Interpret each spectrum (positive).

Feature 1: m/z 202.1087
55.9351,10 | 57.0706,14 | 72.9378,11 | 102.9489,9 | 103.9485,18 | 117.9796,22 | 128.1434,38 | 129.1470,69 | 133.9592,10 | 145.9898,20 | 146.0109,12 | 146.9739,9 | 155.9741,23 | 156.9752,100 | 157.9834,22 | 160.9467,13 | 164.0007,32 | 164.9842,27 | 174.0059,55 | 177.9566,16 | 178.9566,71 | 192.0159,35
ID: Ion formula C10H12N5+; adduct and structure open. A better scan would help confirm this. Some main peaks are unassigned, so the spectrum may be mixed. Eluted at 0.3 min.

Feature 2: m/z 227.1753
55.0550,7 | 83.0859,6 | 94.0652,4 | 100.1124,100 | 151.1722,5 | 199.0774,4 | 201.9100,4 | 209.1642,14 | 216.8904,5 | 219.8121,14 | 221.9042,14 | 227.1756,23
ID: Tentatively 1,8-diazacyclotetradecane-2,7-dione, O=C1CCCCC(=O)NCCCCCCN1 (C12H22N2O2, [M+H]+). A better scan would help confirm this. (p = 0.59). Eluted at 0.4 min.
Ranked candidates for C12H22N2O2 [M+H]+: 0.59 1,8-diazacyclotetradecane-2,7-dione, O=C1CCCCC(=O)NCCCCCCN1; 0.41 none of these
Peak formulas, by exact mass: 227.1756 C12H23N2O2+ (precursor); 100.1124 C6H14N+; 94.0652 C6H8N+; 83.0859 C6H11+; 55.0550 C4H7+

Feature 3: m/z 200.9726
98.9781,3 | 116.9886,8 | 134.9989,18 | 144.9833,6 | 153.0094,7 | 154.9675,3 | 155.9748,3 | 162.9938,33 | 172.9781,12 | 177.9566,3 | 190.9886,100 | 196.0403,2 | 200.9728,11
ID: Probably not a sample metabolite as such: calcium adduct ion, CaC8H3NO3+. (p = 0.93). Eluted at 0.5 min.

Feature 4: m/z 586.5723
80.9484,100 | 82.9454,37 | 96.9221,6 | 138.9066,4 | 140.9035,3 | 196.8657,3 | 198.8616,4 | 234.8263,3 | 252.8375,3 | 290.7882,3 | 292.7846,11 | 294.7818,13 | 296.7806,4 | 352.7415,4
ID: Likely inorganic or metal-containing ion. (p = 0.80). Eluted at 0.7 min.

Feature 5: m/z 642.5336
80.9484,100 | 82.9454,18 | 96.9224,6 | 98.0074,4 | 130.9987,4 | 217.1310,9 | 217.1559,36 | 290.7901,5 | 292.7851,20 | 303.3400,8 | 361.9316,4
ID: Likely inorganic or metal-containing ion. (p = 0.65). Eluted at 0.7 min.

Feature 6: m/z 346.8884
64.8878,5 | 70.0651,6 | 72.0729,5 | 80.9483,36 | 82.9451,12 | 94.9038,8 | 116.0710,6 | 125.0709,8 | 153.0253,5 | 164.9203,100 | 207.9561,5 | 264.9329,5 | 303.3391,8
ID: Likely inorganic or metal-containing ion. (p = 0.65). Eluted at 0.8 min.

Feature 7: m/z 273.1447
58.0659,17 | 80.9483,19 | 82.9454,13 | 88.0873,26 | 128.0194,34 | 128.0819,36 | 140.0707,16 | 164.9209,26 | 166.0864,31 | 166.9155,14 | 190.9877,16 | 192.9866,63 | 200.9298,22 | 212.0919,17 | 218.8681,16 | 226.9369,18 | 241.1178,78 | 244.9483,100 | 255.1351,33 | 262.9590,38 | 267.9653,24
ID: Losses from the precursor: H2O to 255.1351. Small ions: 140.0707 C7H10NO2+, 128.0819 C5H10N3O+, 88.0873 C3H10N3+. No formula scored well. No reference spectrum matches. Eluted at 0.8 min.

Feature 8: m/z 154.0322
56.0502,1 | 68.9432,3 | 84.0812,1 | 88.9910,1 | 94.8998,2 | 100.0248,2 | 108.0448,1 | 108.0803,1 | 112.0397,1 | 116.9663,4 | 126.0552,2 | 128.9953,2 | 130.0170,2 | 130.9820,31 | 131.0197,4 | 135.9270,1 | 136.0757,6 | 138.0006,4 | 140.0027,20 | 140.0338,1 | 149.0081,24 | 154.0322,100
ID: No formula scored well. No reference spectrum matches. Eluted at 0.9 min.

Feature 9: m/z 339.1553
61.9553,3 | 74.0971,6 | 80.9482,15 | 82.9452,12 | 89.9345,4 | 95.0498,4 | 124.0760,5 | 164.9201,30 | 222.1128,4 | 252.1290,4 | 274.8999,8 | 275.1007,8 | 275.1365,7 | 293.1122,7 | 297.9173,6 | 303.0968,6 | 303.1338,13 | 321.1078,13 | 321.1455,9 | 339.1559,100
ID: Losses from the precursor: H2O to 321.1455. Small ions: 124.0760 C7H10NO+, 95.0498 C6H7O+. No formula scored well. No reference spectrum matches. Eluted at 0.9 min.

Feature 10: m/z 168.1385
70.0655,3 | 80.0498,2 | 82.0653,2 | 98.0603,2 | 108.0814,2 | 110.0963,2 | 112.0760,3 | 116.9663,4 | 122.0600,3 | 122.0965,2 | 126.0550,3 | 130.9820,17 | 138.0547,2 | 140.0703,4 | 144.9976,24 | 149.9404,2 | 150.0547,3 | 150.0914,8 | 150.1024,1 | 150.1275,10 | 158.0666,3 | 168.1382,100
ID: Ion formula C10H18NO+; adduct and structure open. A better scan would help confirm this. Eluted at 0.9 min.

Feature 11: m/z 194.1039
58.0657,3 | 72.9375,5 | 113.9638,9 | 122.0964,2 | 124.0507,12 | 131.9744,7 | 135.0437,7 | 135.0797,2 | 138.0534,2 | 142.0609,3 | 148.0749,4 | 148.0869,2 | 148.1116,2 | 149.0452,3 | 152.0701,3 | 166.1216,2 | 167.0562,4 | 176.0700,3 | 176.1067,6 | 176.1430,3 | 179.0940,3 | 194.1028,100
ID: Ion formula probably C8H12N5O+. This spectrum alone may not be enough to confirm it. Eluted at 0.9 min.

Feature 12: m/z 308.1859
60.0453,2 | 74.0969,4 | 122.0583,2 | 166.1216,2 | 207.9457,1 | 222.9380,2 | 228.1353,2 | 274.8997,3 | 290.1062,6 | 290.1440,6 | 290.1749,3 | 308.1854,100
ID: Ion formula probably C17H26NO4+. A better scan would help confirm this. Eluted at 1.0 min.

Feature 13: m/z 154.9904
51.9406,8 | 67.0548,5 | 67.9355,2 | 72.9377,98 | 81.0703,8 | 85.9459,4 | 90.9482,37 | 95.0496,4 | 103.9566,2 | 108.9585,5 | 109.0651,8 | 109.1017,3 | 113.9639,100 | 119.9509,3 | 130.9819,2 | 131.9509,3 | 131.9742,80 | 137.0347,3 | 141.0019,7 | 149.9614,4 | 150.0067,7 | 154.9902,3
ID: Likely inorganic or metal-containing ion. (p = 0.80). Eluted at 1.0 min.

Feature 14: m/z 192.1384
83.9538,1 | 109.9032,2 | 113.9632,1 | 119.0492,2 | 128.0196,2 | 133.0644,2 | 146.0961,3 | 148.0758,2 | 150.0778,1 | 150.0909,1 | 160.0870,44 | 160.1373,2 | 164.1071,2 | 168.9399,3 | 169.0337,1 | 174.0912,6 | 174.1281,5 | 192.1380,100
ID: Ion formula probably C12H18NO+. Eluted at 1.0 min.

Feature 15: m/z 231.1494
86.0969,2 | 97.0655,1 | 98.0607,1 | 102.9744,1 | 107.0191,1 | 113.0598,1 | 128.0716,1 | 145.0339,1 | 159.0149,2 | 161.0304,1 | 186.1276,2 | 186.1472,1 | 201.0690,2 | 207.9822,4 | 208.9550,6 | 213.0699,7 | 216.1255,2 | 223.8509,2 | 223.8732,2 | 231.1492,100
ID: Losses from the precursor: CH3NO to 186.1276. Small ions: 98.0607 C5H8NO+, 97.0655 C6H9O+, 86.0969 C5H12N+. Commonly read as 86.0969 (leucine or isoleucine immonium), though other structures fit. No formula scored well. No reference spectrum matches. Eluted at 1.0 min.

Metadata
Source given for the study: environmental samples
MS platform: Q Exactive
Study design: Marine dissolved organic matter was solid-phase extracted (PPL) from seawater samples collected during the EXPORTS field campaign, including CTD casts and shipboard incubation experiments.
Method: LC-MS/MS positive mode, Q Exactive
Setting: shipboard incubation experiment
Material: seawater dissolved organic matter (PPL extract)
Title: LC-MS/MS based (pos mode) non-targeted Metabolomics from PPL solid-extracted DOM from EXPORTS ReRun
